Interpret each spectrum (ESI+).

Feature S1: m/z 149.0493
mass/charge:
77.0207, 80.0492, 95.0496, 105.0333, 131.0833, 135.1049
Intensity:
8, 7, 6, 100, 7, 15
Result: By mass alone: 95.0496 C6H7O+. No confident formula. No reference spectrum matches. Retention time: 205 s.

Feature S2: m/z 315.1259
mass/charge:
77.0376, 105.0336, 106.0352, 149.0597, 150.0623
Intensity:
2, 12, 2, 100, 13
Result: Candidate ion formulas, none certain: C18H20ClN2O+, score 0.65. If right, neutral C18H19ClN2O, [M+H]+. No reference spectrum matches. Retention time: 207 s.

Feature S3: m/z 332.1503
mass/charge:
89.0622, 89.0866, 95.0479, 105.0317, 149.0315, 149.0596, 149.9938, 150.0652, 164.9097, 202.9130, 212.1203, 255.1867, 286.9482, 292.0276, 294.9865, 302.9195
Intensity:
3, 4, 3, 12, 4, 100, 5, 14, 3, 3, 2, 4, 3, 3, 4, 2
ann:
-, -, -, -, -, C9H9O2+, -, -, -, -, -, -, -, -, -, -
Result: [M+NH4]+ of C18H18O5; best candidate, uncertain: Diethylene glycol dibenzoate, O=C(OCCOCCOC(=O)c1ccccc1)c1ccccc1. This scan alone may not settle the call. Retention time: 213 s.
Structure candidates for C18H18O5 [M+NH4]+, most likely first: Diethylene glycol dibenzoate, O=C(OCCOCCOC(=O)c1ccccc1)c1ccccc1 (69%); something else (31%)

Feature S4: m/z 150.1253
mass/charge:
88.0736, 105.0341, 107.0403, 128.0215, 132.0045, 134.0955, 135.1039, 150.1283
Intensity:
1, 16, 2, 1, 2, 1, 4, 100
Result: Ion formula probably C10H16N+. Retention time: 224 s.

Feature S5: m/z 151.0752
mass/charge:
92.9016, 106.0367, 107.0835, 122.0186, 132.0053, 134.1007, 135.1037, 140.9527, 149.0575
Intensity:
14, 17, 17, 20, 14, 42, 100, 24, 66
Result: C9H11O2+; most likely C9H10O2 as [M+H]+. No structure assigned. Retention time: 226 s.

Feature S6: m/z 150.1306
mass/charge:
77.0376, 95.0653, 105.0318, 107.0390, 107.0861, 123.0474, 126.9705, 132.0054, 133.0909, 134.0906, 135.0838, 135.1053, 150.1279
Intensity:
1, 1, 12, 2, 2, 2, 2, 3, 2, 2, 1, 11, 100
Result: Ion formula probably C10H16N+. Retention time: 227 s.

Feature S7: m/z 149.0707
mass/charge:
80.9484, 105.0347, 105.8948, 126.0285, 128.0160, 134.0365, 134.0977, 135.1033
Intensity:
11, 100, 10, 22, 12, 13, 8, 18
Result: The ion is C8H9N2O+. This scan alone may not settle the call. Retention time: 229 s.

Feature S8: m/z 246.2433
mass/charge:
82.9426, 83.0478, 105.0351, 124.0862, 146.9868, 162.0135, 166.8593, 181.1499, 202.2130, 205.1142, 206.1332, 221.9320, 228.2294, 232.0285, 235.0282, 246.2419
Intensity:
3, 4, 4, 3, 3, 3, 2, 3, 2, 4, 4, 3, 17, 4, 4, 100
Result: The ion is C14H32NO2+. This scan alone may not settle the call. Retention time: 233 s.

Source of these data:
Instrument: maXis
Study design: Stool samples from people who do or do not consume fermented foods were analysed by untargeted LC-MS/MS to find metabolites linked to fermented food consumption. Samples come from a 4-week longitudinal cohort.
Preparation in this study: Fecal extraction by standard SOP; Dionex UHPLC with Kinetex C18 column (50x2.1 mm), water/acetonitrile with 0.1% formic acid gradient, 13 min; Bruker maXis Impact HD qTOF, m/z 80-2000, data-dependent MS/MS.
This injection: run type: pooled QC
Title: Danone fermentation study
